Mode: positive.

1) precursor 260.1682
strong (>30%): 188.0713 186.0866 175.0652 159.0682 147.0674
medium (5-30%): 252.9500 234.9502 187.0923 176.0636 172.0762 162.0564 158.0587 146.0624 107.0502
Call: Likely calcium adduct ion: CaC15H26N+. Confidence 0.82. RT 210 s.

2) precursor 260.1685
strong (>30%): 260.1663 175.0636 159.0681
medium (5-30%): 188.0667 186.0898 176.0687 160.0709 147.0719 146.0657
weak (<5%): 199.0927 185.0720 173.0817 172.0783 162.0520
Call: Likely calcium adduct ion: CaC15H26N+. Confidence 0.82. RT 216 s.

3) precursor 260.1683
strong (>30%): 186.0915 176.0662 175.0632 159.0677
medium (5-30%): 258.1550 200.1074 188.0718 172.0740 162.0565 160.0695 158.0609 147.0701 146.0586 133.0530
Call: Likely calcium adduct ion: CaC15H26N+. Confidence 0.70. RT 218 s.

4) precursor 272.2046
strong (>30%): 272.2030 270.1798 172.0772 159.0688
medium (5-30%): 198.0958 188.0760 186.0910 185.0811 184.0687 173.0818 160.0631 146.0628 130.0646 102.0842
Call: Ion formula probably C18H26NO+. This scan alone may not settle the call. RT 220 s.

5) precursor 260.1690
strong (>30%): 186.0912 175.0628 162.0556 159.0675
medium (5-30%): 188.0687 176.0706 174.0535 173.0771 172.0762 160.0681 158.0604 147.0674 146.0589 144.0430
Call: Likely calcium adduct ion: CaC15H26N+. Confidence 0.82. RT 226 s.

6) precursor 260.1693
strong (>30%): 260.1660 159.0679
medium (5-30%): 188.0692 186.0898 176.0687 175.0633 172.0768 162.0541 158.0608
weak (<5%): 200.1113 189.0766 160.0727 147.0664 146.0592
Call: Likely calcium adduct ion: CaC15H26N+. Confidence 0.82. RT 228 s.

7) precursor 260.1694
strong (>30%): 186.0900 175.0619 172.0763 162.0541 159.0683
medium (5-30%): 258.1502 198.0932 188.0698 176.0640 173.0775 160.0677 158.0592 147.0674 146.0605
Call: Likely calcium adduct ion: CaC15H26N+. Confidence 0.82. RT 230 s.

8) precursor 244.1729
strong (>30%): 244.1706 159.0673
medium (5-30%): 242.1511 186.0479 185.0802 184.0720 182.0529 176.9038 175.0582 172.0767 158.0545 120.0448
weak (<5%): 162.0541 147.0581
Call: Likely HHQ, CCCCCCCc1cc(=O)c2ccccc2[nH]1 (C16H21NO, [M+H]+). Class: Quinolines and derivatives. This scan alone may not settle the call. Confidence 0.88. RT 233 s.
Chance of each structure for C16H21NO [M+H]+: HHQ, CCCCCCCc1cc(=O)c2ccccc2[nH]1: 88% | something else: 12%
Annotated peaks: 244.1706 precursor | 172.0767 C11H10NO+ from *CCc1cc(=O)c2ccccc2[nH]1 | 120.0448 C7H6NO+

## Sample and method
Source: Pseudomonas aeruginosa
Mass spectrometer: microTOF LC
Study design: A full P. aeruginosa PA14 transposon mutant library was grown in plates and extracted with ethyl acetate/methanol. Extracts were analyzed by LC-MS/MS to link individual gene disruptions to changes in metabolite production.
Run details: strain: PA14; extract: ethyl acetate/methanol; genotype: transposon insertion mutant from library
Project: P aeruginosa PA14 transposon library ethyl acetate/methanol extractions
